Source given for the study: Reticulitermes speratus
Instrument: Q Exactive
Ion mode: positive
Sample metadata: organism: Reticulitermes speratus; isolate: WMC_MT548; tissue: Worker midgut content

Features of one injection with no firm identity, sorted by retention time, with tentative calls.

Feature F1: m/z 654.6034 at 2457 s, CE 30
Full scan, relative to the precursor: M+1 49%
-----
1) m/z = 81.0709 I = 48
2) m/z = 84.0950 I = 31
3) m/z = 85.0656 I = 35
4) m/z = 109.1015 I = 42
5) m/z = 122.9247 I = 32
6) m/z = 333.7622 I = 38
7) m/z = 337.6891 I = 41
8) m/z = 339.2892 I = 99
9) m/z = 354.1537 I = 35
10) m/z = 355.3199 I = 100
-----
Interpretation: Tentative composition C40H80NO5+.

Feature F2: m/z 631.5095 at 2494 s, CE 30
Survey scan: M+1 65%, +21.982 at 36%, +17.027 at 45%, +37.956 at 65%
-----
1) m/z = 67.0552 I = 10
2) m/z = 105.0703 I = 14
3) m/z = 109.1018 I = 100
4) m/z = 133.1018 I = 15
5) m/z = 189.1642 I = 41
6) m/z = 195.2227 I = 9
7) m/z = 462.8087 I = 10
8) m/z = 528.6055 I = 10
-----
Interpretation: Candidate ion formulas, none certain: C43H67O3+ (66% of fragment height). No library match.

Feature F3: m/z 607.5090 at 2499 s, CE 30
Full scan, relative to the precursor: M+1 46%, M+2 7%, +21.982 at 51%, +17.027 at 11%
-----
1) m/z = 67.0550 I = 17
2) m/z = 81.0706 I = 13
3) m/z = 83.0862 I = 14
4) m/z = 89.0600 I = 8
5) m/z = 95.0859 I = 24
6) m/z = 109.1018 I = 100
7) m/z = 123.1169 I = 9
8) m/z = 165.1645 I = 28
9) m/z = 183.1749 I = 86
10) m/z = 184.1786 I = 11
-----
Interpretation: Candidate ion formulas, none certain: C41H67O3+ (71% of fragment height). Top candidate: [M+H]+ of C41H66O3. Assuming C41H67O3+: main product ions: 183.1749 C12H23O+, 165.1645 C12H21+, 123.1169 C9H15+, 109.1018 C8H13+, 95.0859 C7H11+, 83.0862 C6H11+, 81.0706 C6H9+, 67.0550 C5H7+. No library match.
